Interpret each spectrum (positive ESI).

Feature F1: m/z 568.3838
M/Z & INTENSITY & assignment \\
117.0550 & 100 & C5H9O3+ \\
339.2686 & 39 &  \\
473.3262 & 32 & C29H45O5+ loss of C2H9NO3 \\
321.2580 & 24 &  \\
455.3150 & 14 & C29H43O4+ loss of C2H11NO4 \\
474.3295 & 11 &  \\
340.2720 & 10 &  \\
322.2617 & 6 &  \\
118.0583 & 5 &  \\
229.1591 & 5 & C16H21O+ \\
456.3195 & 5 &  \\
87.0449 & 3 &  \\
171.0654 & 3 &  \\
215.1802 & 3 &  \\
135.1174 & 3 &  \\
297.2218 & 3 &  \\
Call: Likely formula C31H50O8 ([M+NH4]+, ion C31H54NO8+). Class: Steroids and steroid derivatives. Confidence 0.80. tR 927 s.

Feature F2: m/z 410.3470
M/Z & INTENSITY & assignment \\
89.0606 & 100 &  \\
133.0864 & 44 &  \\
71.0866 & 28 & C5H11+ \\
85.1020 & 21 & C6H13+ \\
57.0710 & 17 & C4H9+ \\
183.0657 & 9 &  \\
155.0703 & 8 & C8H11O3+ \\
177.1125 & 7 &  \\
239.1489 & 7 & C10H23O6+ loss of C11H25N \\
73.0658 & 6 & C4H9O+ \\
100.1130 & 5 &  \\
295.2420 & 5 &  \\
99.1177 & 5 & C7H15+ \\
296.2455 & 4 &  \\
90.0640 & 4 &  \\
105.0707 & 4 & C8H9+ \\
151.0967 & 3 &  \\
Call: Tentatively 2-[2-[2-[2-(2-undecoxyethoxy)ethoxy]ethoxy]ethoxy]ethanol, CCCCCCCCCCCOCCOCCOCCOCCOCCO or a related isomer (C21H44O6, [M+NH4]+). Class: Organooxygen compounds. Confidence 0.55. tR 921 s.
Ranked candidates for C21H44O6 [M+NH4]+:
  0.55 2-[2-[2-[2-(2-undecoxyethoxy)ethoxy]ethoxy]ethoxy]ethanol, CCCCCCCCCCCOCCOCCOCCOCCOCCO
  0.06 CC(C)CCCCCCCCOCCOCCOCCOCCOCCO
  0.05 CCCCCCCC(C)CCOCCOCCOCCOCCOCCO
  0.05 CCC(C)CCCCCCCOCCOCCOCCOCCOCCO
  0.29 not listed

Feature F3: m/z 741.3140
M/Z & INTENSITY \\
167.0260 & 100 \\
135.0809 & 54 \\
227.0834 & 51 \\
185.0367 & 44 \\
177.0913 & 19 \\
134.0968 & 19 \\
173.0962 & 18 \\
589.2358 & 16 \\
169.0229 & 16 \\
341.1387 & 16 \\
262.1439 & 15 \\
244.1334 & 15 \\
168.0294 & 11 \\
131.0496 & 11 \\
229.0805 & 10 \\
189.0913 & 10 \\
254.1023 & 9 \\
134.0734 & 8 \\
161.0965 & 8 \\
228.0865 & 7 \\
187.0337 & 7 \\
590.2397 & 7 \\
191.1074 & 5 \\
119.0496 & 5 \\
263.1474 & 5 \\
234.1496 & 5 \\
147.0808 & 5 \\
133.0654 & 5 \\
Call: Low-mass fragments fit 135.0809 C9H11O+, 134.0968 C9H12N+. tR 921 s.

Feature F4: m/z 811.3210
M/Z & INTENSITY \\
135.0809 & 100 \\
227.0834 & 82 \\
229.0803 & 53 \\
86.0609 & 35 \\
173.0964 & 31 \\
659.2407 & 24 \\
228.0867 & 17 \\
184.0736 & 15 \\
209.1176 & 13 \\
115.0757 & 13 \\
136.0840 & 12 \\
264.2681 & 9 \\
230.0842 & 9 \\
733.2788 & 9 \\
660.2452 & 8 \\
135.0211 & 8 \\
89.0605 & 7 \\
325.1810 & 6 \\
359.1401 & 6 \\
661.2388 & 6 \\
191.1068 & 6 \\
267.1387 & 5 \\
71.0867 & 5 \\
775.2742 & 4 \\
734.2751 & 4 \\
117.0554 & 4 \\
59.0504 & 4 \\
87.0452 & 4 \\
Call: Low-mass fragments fit 135.0809 C9H11O+, 115.0757 C6H11O2+, 89.0605 C4H9O2+, 86.0609 C4H8NO+. tR 923 s.

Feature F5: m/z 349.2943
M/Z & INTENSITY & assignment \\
89.0606 & 100 &  \\
71.0866 & 30 & C5H11+ \\
133.0865 & 29 &  \\
57.0710 & 26 & C4H9+ \\
85.1020 & 24 & C6H13+ \\
115.0758 & 18 & C6H11O2+ \\
105.0706 & 9 & C8H9+ \\
195.1236 & 7 & C8H19O5+ loss of C11H22 \\
107.0709 & 6 & C4H11O3+ \\
73.0659 & 6 & C4H9O+ \\
227.2012 & 5 &  \\
101.0606 & 5 & C5H9O2+ \\
90.0642 & 5 &  \\
151.0969 & 4 & C6H15O4+ loss of C13H26O \\
97.1022 & 4 & C7H13+ \\
83.0866 & 4 &  \\
95.0866 & 4 &  \\
87.0450 & 4 &  \\
69.0709 & 3 &  \\
109.1019 & 3 &  \\
99.1178 & 3 &  \\
Call: Likely 2-[2-[2-(2-undecoxyethoxy)ethoxy]ethoxy]ethanol, CCCCCCCCCCCOCCOCCOCCOCCO or a close isomer (C19H40O5, [M+H]+). Class: Organooxygen compounds. Confidence 0.70. tR 926 s.
Ranked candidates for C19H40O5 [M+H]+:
  0.70 2-[2-[2-(2-undecoxyethoxy)ethoxy]ethoxy]ethanol, CCCCCCCCCCCOCCOCCOCCOCCO
  0.30 not listed

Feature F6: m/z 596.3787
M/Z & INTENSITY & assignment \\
117.0551 & 100 & C5H9O3+ \\
501.3208 & 75 & C30H45O6+ loss of C2H9NO3 \\
339.2685 & 73 & C24H35O+ \\
321.2578 & 52 & C24H33+ \\
473.3266 & 27 & C29H45O5+ loss of C3H9NO4 \\
502.3254 & 26 &  \\
105.0705 & 25 & C8H9+ \\
340.2724 & 23 &  \\
145.0500 & 22 & C6H9O4+ \\
89.0606 & 16 &  \\
510.3557 & 14 & C29H50O7+• \\
322.2607 & 13 &  \\
229.1592 & 12 & C16H21O+ \\
215.1800 & 12 & C16H23+ \\
101.0605 & 12 & C5H9O2+ \\
455.3152 & 12 & C29H43O4+ loss of C3H11NO5 \\
337.2528 & 11 &  \\
396.2905 & 10 &  \\
90.0922 & 10 & C4H12NO+ \\
474.3293 & 9 &  \\
483.3056 & 9 &  \\
71.0867 & 9 & C5H11+ \\
73.0659 & 9 & C4H9O+ \\
149.1328 & 8 & C11H17+ \\
135.1179 & 8 & C10H15+ \\
357.2776 & 8 &  \\
173.0967 & 8 & C12H13O+ \\
109.1015 & 8 & C8H13+ \\
Call: Tentative composition C32H54NO9+. Confidence 0.53. tR 921 s.

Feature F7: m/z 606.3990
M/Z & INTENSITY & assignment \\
115.0758 & 100 & C6H11O2+ \\
175.1120 & 40 & C12H15O+ \\
357.2788 & 15 & C24H37O2+ \\
361.1571 & 14 &  \\
363.1541 & 13 &  \\
100.1128 & 13 & C6H14N+ \\
176.1154 & 9 &  \\
362.1610 & 7 & C19H24NO6+ \\
89.0606 & 7 &  \\
135.0808 & 7 & C9H11O+ \\
339.2676 & 6 & C24H35O+ \\
116.0790 & 6 &  \\
73.0659 & 6 & C4H9O+ \\
87.0449 & 5 & C4H7O2+ \\
133.0860 & 5 &  \\
396.2902 & 5 & C26H38NO2+ \\
227.0833 & 5 &  \\
321.2579 & 4 & C24H33+ \\
105.0705 & 4 &  \\
229.0804 & 3 &  \\
73.0294 & 3 &  \\
Call: Tentative composition C34H56NO8+. Confidence 0.72. tR 926 s.

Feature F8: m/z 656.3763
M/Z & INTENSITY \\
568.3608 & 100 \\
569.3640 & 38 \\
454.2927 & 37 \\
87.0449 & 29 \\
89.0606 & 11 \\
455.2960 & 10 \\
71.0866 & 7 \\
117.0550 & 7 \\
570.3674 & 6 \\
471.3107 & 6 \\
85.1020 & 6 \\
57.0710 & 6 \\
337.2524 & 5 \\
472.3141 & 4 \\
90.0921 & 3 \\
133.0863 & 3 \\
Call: Low-mass fragments fit 117.0550 C5H9O3+, 89.0606 C4H9O2+, 87.0449 C4H7O2+, 85.1020 C6H13+. tR 922 s.

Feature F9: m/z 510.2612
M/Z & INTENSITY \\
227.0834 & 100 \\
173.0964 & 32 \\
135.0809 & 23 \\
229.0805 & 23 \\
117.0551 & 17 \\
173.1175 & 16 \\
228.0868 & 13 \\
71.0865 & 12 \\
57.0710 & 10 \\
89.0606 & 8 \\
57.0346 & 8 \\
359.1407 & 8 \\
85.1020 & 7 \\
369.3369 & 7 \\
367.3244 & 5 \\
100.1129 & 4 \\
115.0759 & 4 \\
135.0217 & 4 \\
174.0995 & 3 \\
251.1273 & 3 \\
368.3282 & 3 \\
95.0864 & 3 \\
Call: Low-mass fragments fit 135.0809 C9H11O+, 117.0551 C5H9O3+, 89.0606 C4H9O2+, 85.1020 C6H13+. tR 922 s.

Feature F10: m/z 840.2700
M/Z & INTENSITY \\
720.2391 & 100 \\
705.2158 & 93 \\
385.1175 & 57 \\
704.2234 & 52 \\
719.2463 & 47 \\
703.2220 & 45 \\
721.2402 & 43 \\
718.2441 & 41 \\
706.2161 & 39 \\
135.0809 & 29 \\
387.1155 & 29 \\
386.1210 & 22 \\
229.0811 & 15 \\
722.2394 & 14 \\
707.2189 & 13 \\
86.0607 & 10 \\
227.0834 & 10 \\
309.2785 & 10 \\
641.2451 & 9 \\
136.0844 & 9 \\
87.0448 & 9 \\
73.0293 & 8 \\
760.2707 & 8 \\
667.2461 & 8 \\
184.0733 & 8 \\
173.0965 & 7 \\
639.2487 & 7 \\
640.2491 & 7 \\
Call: Low-mass fragments fit 135.0809 C9H11O+, 87.0448 C4H7O2+, 86.0607 C4H8NO+, 73.0293 C3H5O2+. tR 922 s.

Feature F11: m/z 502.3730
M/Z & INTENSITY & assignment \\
89.0606 & 100 &  \\
133.0863 & 58 &  \\
71.0865 & 44 & C5H11+ \\
165.0912 & 32 & C10H13O2+ \\
291.2322 & 30 &  \\
121.0653 & 29 & C8H9O+ \\
85.1020 & 26 & C6H13+ \\
247.2056 & 20 & C17H27O+ \\
87.0449 & 13 & C4H7O2+ \\
57.0710 & 13 & C4H9+ \\
177.1125 & 12 &  \\
209.1174 & 12 & C12H17O3+ \\
73.0294 & 11 & C3H5O2+ \\
100.1129 & 8 &  \\
359.2061 & 7 & C18H31O7+ loss of C9H21N \\
147.0809 & 7 & C10H11O+ \\
292.2360 & 6 &  \\
95.0863 & 4 &  \\
90.0639 & 4 &  \\
105.0707 & 4 &  \\
500.3313 & 4 &  \\
134.0897 & 4 &  \\
93.0706 & 4 &  \\
166.0945 & 3 &  \\
73.0658 & 3 &  \\
81.0707 & 3 &  \\
441.3319 & 3 &  \\
163.1113 & 3 &  \\
Call: Tentatively CCCCCCCCCc1ccc(OCCOCCOCCOCCOCCOCCO)cc1 or a related isomer (C27H48O7, [M+NH4]+). Confidence 0.51. tR 921 s.
Ranked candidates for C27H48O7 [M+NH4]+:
  0.21 CCCCCCC(C)(C)c1ccc(OCCOCCOCCOCCOCCOCCO)cc1
  0.14 CCCCCCCCCc1ccc(OCCOCCOCCOCCOCCOCCO)cc1
  0.65 not listed

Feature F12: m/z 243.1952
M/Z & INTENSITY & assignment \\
95.0863 & 100 & C7H11+ loss of C7H16O3 \\
109.1017 & 77 & C8H13+ loss of C6H14O3 \\
81.0708 & 73 & C6H9+ loss of C8H18O3 \\
67.0552 & 53 & C5H7+ loss of C9H20O3 \\
83.0863 & 37 & C6H11+ loss of C8H16O3 \\
97.1019 & 30 & C7H13+ loss of C7H14O3 \\
123.1173 & 27 & C9H15+ loss of C5H12O3 \\
60.0455 & 20 &  \\
69.0709 & 18 & C5H9+ loss of C9H18O3 \\
165.1640 & 12 & C12H21+ loss of C2H6O3 \\
71.0501 & 11 & C4H7O+ loss of C10H20O2 \\
96.0897 & 8 &  \\
110.1050 & 8 &  \\
183.1748 & 7 & C12H23O+ loss of C2H4O2 \\
111.1173 & 7 & C8H15+ loss of C6H12O3 \\
201.1851 & 7 & C12H25O2+ loss of C2H2O \\
71.0865 & 5 & C5H11+ loss of C9H16O3 \\
82.0741 & 4 &  \\
57.0710 & 3 &  \\
Call: Likely formula C14H26O3 ([M+H]+, ion C14H27O3+). Confidence 0.81. tR 922 s.

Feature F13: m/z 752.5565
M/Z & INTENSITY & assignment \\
120.9667 & 100 &  \\
164.0083 & 98 &  \\
95.0863 & 69 & C7H11+ \\
81.0708 & 61 & C6H9+ \\
69.0709 & 41 & C5H9+ \\
67.0553 & 40 & C5H7+ \\
307.3005 & 39 & C21H39O+ \\
121.1017 & 39 & C9H13+ \\
93.0708 & 38 & C7H9+ \\
83.0863 & 37 & C6H11+ \\
389.3044 & 32 & C25H41O3+ \\
97.0656 & 32 & C6H9O+ \\
135.1174 & 32 & C10H15+ \\
109.1018 & 31 & C8H13+ \\
79.0551 & 30 & C6H7+ \\
91.0551 & 29 & C7H7+ \\
71.0866 & 29 & C5H11+ \\
361.2742 & 28 & C23H37O3+ \\
57.0710 & 28 & C4H9+ \\
97.1019 & 27 & C7H13+ \\
119.0860 & 26 & C9H11+ \\
107.0863 & 25 & C8H11+ \\
105.0707 & 25 & C8H9+ \\
87.0448 & 24 & C4H7O2+ \\
709.5174 & 24 & C41H74O7P+ loss of C2H5N \\
90.0922 & 22 & C4H12NO+ \\
69.0346 & 22 & C4H5O+ \\
133.1017 & 20 & C10H13+ \\
Call: Tentative composition C43H79NO7P+. This scan alone may not settle the call. Confidence 0.82. tR 923 s.

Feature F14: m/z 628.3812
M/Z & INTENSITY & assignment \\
568.3611 & 100 & C32H51NNaO6+ loss of C2H4O2 \\
628.3819 & 99 & C34H55NNaO8+ precursor \\
454.2927 & 62 & C26H41NNaO4+ loss of C8H14O4 \\
514.3139 & 41 & C28H45NNaO6+ loss of C6H10O2 \\
569.3640 & 39 &  \\
455.2956 & 17 &  \\
541.3063 & 14 &  \\
540.3663 & 14 & C31H51NNaO5+ loss of C3H4O3 \\
515.3169 & 12 &  \\
100.1128 & 9 & C6H14N+ \\
71.0865 & 9 & C5H11+ \\
89.0605 & 8 &  \\
57.0710 & 7 & C4H9+ \\
85.1019 & 7 & C6H13+ \\
570.3692 & 6 &  \\
115.0758 & 5 & C6H11O2+ \\
542.3109 & 4 &  \\
90.0921 & 4 &  \\
133.0863 & 4 &  \\
83.0863 & 3 &  \\
453.2971 & 3 &  \\
Call: Likely formula C34H55NO8 ([M+Na]+, ion C34H55NNaO8+). Confidence 0.85. tR 923 s.

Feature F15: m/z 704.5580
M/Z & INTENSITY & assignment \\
313.2739 & 100 & C19H37O3+ \\
100.1129 & 59 & C6H14N+ \\
115.0758 & 44 & C6H11O2+ \\
237.1122 & 44 & C13H17O4+ \\
87.0450 & 34 & C4H7O2+ \\
71.0866 & 33 & C5H11+ \\
57.0710 & 32 &  \\
95.0864 & 31 & C7H11+ \\
83.0864 & 28 & C6H11+ \\
314.2775 & 28 &  \\
69.0710 & 23 & C5H9+ \\
85.1020 & 22 & C6H13+ \\
81.0707 & 20 & C6H9+ \\
109.1018 & 18 & C8H13+ \\
339.2919 & 18 & C21H39O3+ \\
97.1019 & 17 & C7H13+ \\
392.2922 & 16 & C20H43NO4P+ \\
227.0837 & 16 & C11H16O3P+ \\
89.0605 & 14 &  \\
67.0552 & 13 & C5H7+ \\
209.1178 & 13 & C12H17O3+ \\
121.1020 & 11 & C9H13+ \\
294.3148 & 11 & C20H40N+ \\
340.2948 & 10 &  \\
73.0293 & 10 & C3H5O2+ \\
57.0345 & 9 & C3H5O+ \\
307.3003 & 9 & C21H39O+ \\
111.1171 & 9 & C8H15+ \\
Call: Likely the lipid PE O-34:1 (C39H78NO7P, [M+H]+). Confidence 0.86. tR 924 s.

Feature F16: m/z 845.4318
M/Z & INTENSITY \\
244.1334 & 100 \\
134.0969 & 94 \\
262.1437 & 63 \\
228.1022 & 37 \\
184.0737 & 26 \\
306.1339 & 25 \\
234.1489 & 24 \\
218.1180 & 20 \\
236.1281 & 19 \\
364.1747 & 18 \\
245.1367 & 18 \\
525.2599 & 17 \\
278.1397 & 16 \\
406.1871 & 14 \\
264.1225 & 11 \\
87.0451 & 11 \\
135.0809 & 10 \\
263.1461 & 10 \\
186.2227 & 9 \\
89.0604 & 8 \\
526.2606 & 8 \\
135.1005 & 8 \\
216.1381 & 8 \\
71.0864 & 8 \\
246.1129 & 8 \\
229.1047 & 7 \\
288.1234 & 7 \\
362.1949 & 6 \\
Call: Low-mass fragments fit 135.0809 C9H11O+, 134.0969 C9H12N+, 89.0604 C4H9O2+, 71.0864 C5H11+. tR 924 s.

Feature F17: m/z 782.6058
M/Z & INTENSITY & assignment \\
71.0866 & 100 & C5H11+ \\
85.1020 & 76 & C6H13+ \\
57.0710 & 75 & C4H9+ \\
117.0550 & 65 & C5H9O3+ \\
135.0809 & 64 & C9H11O+ \\
244.1332 & 60 & C15H18NO2+ \\
184.0735 & 56 & C5H15NO4P+ \\
389.3047 & 55 & C25H41O3+ \\
81.0708 & 46 & C6H9+ \\
227.0831 & 43 & C11H16O3P+ \\
95.0863 & 42 & C7H11+ \\
137.0181 & 40 &  \\
135.0212 & 39 & C4H8O3P+ \\
57.0346 & 38 & C3H5O+ \\
67.0552 & 36 & C5H7+ \\
173.0962 & 30 & C12H13O+ \\
390.3126 & 29 & C21H45NO3P+ \\
262.1433 & 28 & C15H20NO3+ \\
69.0710 & 27 & C5H9+ \\
93.0706 & 27 & C7H9+ \\
393.3376 & 26 & C25H45O3+ \\
134.0970 & 25 & C9H12N+ \\
109.1016 & 24 & C8H13+ \\
226.1436 & 22 & C12H20NO3+ \\
83.0865 & 21 & C6H11+ \\
121.1016 & 21 & C9H13+ \\
229.0806 & 19 &  \\
107.0863 & 18 & C8H11+ \\
Call: Tentative composition C45H85NO7P+. This ion alone may not settle the call. Confidence 0.69. tR 925 s.

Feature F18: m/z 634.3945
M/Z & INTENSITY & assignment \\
115.0758 & 100 & C6H11O2+ \\
89.0606 & 29 &  \\
133.0864 & 15 &  \\
71.0865 & 8 & C5H11+ \\
291.2318 & 8 & C19H31O2+ \\
87.0449 & 7 & C4H7O2+ \\
247.2055 & 7 & C17H27O+ \\
73.0658 & 6 & C4H9O+ \\
116.0791 & 6 &  \\
339.2666 & 5 &  \\
85.1020 & 5 & C6H13+ \\
121.0652 & 5 & C8H9O+ \\
165.0912 & 4 & C10H13O2+ \\
321.2578 & 4 & C24H33+ \\
396.2903 & 4 &  \\
100.1128 & 4 &  \\
177.1127 & 3 &  \\
Call: Tentative composition C35H56NO9+. Confidence 0.53. tR 921 s.

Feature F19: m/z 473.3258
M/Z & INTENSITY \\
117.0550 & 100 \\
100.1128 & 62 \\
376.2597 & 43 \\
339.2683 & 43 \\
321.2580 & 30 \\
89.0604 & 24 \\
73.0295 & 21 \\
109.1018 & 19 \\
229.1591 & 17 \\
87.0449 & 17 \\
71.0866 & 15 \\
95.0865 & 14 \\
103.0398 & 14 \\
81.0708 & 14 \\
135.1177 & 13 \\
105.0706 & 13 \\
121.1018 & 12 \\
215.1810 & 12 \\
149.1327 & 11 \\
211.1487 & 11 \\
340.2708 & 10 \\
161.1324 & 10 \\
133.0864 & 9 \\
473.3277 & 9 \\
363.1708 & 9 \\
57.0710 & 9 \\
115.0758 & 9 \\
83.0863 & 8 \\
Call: Low-mass fragments fit 161.1324 C12H17+, 149.1327 C11H17+, 135.1177 C10H15+, 133.0864 C6H13O3+, 121.1018 C9H13+, 117.0550 C5H9O3+, 115.0758 C6H11O2+, 109.1018 C8H13+, 105.0706 C8H9+, 103.0398 C4H7O3+, 100.1128 C6H14N+, 95.0865 C7H11+, 89.0604 C4H9O2+, 87.0449 C4H7O2+, 83.0863 C6H11+, 81.0708 C6H9+. Often a marker: 89.0604 (polyethylene glycol unit); isomers are possible. tR 925 s.

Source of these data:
Organism: Fusarium fujikuroi
Mass spectrometer: Q Exactive
Study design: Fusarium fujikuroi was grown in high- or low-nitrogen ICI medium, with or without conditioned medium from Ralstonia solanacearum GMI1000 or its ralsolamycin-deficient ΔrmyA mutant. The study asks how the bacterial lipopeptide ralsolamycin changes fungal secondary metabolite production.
Sample: treatment: unconditioned medium control; medium: high-nitrogen ICI medium (60 mM NH4NO3); material: culture extract
Dataset: Fusarium
